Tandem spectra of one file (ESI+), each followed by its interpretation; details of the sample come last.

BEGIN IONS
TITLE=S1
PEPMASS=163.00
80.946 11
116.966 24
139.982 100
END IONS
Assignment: Likely inorganic or metal-containing ion. Observed at 78 s.

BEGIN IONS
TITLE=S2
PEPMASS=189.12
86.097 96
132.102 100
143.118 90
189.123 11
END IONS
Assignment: Unknown. Observed at 72 s.

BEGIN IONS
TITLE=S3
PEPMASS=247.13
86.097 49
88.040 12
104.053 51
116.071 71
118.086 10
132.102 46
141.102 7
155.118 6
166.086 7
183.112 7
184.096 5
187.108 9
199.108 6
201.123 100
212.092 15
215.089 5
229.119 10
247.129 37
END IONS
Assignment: By mass alone: 155.118 C8H15N2O+, 141.102 C7H13N2O+, 132.102 C6H14NO2+, 118.086 C5H12NO2+, 116.071 C5H10NO2+, 88.040 C3H6NO2+, 86.097 C5H12N+. Possible markers: 86.097 (leucine or isoleucine immonium). Observed at 76 s.

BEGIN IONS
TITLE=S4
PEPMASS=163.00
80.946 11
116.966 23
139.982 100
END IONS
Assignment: Likely inorganic or metal-containing ion. Observed at 71 s.

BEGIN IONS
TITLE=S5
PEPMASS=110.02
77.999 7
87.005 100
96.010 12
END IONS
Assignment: Probably not a sample metabolite as such: magnesium adduct ion, MgC2H4N3O+. Observed at 83 s.

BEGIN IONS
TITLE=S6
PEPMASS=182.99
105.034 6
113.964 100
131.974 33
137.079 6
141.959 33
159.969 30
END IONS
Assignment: Likely inorganic or metal-containing ion. Observed at 82 s.

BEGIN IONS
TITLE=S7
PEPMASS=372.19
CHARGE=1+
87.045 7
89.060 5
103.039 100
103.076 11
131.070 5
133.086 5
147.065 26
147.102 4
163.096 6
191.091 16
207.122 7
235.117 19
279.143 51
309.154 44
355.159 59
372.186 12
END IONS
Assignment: By mass alone: 133.086 C6H13O3+, 103.076 C5H11O2+, 103.039 C4H7O3+, 87.045 C4H7O2+. Observed at 75 s.

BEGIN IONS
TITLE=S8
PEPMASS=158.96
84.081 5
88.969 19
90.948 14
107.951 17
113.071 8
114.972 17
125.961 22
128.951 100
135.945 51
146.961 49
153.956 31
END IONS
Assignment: Likely inorganic or metal-containing ion. Observed at 78 s.

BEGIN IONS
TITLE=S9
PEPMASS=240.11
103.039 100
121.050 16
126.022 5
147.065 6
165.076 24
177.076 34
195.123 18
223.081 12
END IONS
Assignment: By mass alone: 103.039 C4H7O3+. Observed at 76 s.

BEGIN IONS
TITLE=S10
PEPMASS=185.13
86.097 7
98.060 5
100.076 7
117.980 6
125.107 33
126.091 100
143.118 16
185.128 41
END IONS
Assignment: By mass alone: 143.118 C7H15N2O+, 126.091 C7H12NO+, 125.107 C7H13N2+, 100.076 C5H10NO+, 98.060 C5H8NO+, 86.097 C5H12N+. Observed at 75 s.

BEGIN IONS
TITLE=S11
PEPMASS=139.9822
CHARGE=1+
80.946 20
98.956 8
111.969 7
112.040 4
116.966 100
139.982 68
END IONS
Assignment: Likely inorganic or metal-containing ion. Observed at 79 s.

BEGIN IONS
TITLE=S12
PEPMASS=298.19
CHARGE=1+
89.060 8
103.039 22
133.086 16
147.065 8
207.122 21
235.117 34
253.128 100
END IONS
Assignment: By mass alone: 133.086 C6H13O3+, 89.060 C4H9O2+. Possible markers: 133.086 (polyethylene glycol unit). Observed at 81 s.

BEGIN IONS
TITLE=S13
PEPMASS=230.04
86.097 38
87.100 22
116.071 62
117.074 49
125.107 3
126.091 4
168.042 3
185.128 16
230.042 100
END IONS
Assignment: No confident match or formula. Observed at 84 s.

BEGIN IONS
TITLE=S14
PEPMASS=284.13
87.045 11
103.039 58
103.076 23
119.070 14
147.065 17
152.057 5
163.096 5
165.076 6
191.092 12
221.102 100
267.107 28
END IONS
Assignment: By mass alone: 119.070 C5H11O3+, 103.076 C5H11O2+, 103.039 C4H7O3+, 87.045 C4H7O2+. Observed at 74 s.

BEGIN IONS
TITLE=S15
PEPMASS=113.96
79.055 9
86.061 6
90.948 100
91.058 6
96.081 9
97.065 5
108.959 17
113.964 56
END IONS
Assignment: Likely inorganic or metal-containing ion. This scan alone may not settle the call. Observed at 81 s.

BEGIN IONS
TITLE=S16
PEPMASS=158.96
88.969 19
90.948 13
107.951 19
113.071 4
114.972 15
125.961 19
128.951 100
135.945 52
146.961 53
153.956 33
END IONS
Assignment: Likely inorganic or metal-containing ion. Observed at 84 s.

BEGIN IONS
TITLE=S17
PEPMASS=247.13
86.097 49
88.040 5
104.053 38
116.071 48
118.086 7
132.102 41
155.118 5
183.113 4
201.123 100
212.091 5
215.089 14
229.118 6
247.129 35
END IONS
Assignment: By mass alone: 155.118 C8H15N2O+, 132.102 C6H14NO2+, 118.086 C5H12NO2+, 116.071 C5H10NO2+, 86.097 C5H12N+. Possible markers: 86.097 (leucine or isoleucine immonium). Observed at 82 s.

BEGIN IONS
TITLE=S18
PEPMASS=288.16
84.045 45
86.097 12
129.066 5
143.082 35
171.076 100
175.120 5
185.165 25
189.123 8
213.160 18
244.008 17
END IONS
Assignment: By mass alone: 86.097 C5H12N+, 84.045 C4H6NO+. Possible markers: 84.045 (glutamate or glutamine fragment). Observed at 85 s.

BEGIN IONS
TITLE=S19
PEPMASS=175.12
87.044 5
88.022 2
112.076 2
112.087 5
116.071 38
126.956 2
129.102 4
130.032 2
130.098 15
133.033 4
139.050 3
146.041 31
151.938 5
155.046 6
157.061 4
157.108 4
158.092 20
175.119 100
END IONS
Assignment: By mass alone: 158.092 C6H12N3O2+, 157.108 C6H13N4O+, 130.098 C5H12N3O+, 129.102 C6H13N2O+, 116.071 C5H10NO2+, 112.087 C5H10N3+. Observed at 70 s.

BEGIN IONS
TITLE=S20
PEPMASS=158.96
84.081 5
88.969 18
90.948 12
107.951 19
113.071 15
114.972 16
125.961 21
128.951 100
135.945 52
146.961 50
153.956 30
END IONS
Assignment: Likely inorganic or metal-containing ion. Observed at 72 s.

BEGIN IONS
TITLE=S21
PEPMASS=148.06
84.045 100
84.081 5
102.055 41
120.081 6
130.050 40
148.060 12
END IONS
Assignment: By mass alone: 130.050 C5H8NO3+, 102.055 C4H8NO2+, 84.045 C4H6NO+. Possible markers: 84.045 (glutamate or glutamine fragment). Observed at 78 s.

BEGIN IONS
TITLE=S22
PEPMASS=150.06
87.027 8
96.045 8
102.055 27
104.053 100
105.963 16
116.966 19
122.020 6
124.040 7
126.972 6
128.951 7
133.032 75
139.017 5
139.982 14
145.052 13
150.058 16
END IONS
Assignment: By mass alone: 102.055 C4H8NO2+. Observed at 83 s.

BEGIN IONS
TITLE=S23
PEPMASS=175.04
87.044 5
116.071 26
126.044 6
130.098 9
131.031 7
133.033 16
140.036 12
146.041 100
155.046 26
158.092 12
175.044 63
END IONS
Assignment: Unassigned. Observed at 85 s.

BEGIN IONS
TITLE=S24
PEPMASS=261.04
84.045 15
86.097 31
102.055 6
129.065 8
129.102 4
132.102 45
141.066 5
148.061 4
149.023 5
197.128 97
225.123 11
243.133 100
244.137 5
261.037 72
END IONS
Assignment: By mass alone: 141.066 C6H9N2O2+, 102.055 C4H8NO2+, 84.045 C4H6NO+. Possible markers: 84.045 (glutamate or glutamine fragment). Observed at 72 s.

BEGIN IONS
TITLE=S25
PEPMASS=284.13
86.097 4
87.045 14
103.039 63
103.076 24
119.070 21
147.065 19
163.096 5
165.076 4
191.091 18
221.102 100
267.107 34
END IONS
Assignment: By mass alone: 119.070 C5H11O3+, 103.076 C5H11O2+, 103.039 C4H7O3+, 87.045 C4H7O2+. Observed at 82 s.

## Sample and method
Species: Homo sapiens
MS platform: Q Exactive
Sample: method: Q Exactive; material: feces
Project: AMG SeedGrant
